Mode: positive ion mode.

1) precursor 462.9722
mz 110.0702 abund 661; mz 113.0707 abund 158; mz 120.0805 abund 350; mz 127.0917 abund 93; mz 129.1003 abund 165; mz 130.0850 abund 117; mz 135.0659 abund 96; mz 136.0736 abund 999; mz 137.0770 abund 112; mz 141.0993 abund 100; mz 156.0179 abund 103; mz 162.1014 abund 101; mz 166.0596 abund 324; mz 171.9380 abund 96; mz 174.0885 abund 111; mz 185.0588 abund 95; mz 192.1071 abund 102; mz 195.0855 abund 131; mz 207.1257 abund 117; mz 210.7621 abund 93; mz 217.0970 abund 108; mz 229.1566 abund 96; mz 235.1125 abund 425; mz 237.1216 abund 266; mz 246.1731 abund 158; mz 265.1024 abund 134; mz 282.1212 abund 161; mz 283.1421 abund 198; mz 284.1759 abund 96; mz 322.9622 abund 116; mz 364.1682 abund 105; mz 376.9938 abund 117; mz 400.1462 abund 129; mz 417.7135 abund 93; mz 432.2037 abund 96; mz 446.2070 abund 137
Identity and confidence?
Low-mass fragments fit 120.0805 C8H10N+, 113.0707 C5H9N2O+. Possible markers: 120.0805 (phenylalanine immonium). Elutes at 2.7 min.

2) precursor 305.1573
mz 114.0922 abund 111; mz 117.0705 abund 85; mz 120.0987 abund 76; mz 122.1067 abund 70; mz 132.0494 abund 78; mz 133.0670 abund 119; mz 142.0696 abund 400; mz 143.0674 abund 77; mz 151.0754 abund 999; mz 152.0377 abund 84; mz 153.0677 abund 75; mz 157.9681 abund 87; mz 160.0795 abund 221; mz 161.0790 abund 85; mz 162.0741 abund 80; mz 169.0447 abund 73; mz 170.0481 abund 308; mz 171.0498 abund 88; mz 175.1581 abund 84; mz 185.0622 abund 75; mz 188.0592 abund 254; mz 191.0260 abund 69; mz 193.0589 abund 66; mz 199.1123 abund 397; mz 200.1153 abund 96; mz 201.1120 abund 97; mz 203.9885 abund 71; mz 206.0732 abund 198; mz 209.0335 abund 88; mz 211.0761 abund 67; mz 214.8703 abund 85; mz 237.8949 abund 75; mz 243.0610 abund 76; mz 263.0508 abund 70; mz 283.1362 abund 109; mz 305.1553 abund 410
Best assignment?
Low-mass fragments fit 117.0705 C9H9+, 114.0922 C6H12NO+. Elutes at 1.2 min.

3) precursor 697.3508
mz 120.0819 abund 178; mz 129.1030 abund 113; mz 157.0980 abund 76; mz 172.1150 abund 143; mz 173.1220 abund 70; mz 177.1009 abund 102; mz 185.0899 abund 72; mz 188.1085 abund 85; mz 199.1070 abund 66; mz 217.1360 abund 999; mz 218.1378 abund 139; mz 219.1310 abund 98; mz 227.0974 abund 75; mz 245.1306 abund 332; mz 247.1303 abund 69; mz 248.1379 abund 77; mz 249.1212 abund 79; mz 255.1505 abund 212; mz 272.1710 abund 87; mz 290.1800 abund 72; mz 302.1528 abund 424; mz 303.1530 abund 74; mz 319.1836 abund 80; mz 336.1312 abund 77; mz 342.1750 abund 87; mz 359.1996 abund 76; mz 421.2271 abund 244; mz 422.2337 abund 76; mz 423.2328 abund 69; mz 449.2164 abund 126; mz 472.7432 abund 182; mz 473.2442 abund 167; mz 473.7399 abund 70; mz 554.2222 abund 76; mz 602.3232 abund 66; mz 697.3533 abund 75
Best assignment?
Low-mass fragments fit 129.1030 C6H13N2O+, 120.0819 C8H10N+. Possible markers: 120.0819 (phenylalanine immonium). Elutes at 2.7 min.

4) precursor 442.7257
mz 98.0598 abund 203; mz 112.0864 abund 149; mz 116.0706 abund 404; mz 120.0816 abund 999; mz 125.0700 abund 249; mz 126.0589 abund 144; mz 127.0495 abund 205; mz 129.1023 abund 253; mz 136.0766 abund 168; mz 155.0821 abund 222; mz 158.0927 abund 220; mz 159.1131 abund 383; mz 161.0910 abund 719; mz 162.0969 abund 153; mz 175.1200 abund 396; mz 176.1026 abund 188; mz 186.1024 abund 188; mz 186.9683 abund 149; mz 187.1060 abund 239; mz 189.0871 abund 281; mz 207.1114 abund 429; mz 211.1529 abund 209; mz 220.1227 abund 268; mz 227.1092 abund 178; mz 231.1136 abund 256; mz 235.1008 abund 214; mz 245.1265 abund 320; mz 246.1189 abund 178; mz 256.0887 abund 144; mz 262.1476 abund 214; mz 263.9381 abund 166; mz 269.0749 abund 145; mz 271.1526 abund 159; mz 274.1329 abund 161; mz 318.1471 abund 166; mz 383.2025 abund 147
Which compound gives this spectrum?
Low-mass fragments fit 161.0910 C6H13N2O3+, 136.0766 C8H10NO+, 120.0816 C8H10N+, 116.0706 C5H10NO2+. Possible markers: 136.0766 (tyrosine immonium), 120.0816 (phenylalanine immonium). Elutes at 2.3 min.

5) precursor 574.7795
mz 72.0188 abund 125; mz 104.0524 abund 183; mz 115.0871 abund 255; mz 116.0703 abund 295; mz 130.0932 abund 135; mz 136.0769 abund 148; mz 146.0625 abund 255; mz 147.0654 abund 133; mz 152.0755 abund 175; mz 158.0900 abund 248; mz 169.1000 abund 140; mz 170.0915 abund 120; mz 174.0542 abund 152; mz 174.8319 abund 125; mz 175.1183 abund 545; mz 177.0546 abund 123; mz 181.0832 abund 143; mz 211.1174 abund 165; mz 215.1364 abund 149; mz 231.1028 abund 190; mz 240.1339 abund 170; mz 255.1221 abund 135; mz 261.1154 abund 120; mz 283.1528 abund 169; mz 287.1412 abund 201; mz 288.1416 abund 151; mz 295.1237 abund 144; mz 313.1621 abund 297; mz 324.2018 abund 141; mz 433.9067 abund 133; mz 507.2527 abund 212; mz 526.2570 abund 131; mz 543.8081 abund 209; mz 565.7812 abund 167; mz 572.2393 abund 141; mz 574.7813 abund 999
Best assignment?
Low-mass fragments fit 136.0769 C8H10NO+, 116.0703 C5H10NO2+, 115.0871 C5H11N2O+. Possible markers: 136.0769 (tyrosine immonium). Elutes at 2.6 min.

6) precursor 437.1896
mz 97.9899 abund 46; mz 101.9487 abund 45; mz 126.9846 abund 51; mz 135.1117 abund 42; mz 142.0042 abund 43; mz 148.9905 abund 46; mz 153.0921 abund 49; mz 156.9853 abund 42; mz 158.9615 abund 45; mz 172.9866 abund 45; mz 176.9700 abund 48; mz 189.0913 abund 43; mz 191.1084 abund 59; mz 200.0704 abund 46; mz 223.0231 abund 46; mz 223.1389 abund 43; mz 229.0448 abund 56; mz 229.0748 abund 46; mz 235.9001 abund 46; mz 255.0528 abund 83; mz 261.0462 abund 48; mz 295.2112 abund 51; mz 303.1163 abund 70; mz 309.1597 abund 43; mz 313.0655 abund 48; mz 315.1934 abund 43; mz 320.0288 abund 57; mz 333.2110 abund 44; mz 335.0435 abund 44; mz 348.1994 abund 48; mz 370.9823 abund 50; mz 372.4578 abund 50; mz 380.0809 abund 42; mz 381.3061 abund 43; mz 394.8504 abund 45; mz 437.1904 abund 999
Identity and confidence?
Tentative composition C24H30NaO6+. This scan alone may not settle the call. Elutes at 4.6 min.

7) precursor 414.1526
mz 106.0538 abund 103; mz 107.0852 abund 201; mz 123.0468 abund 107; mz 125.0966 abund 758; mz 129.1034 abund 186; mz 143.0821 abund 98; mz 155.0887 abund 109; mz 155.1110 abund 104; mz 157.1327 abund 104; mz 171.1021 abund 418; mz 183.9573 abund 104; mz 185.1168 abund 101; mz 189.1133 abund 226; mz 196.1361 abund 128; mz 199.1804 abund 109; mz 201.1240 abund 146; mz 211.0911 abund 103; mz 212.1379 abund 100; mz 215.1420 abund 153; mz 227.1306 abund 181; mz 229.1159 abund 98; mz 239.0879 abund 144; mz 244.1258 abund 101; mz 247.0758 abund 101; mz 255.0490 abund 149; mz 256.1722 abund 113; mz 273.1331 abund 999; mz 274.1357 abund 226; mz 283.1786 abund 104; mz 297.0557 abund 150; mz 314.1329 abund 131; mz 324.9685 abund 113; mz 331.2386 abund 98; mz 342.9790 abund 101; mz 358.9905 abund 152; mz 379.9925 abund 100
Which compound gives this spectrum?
Mass differences fit C2H8NO4P to 273.1331. Low-mass fragments fit 129.1034 C6H13N2O+, 107.0852 C8H11+. Elutes at 2.7 min.

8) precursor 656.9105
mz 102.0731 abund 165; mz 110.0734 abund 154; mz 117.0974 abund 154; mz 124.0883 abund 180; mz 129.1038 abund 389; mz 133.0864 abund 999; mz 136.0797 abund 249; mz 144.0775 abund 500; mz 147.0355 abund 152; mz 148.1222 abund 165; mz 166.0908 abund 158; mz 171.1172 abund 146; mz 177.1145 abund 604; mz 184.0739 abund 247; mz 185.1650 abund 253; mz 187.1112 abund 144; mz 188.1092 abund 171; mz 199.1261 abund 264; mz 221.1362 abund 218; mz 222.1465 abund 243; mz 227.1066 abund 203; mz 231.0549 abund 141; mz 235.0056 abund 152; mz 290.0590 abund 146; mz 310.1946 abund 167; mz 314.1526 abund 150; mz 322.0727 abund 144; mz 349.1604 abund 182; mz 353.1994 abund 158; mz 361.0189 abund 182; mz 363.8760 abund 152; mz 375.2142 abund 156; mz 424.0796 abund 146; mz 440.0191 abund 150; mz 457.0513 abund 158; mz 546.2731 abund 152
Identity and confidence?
Low-mass fragments fit 171.1172 C13H15+. Elutes at 2.9 min.

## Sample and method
Organism or sample type: Homo sapiens
Mass spectrometer: maXis
Method: organic extract, maXis
Material: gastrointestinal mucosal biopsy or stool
Project: Human dataset
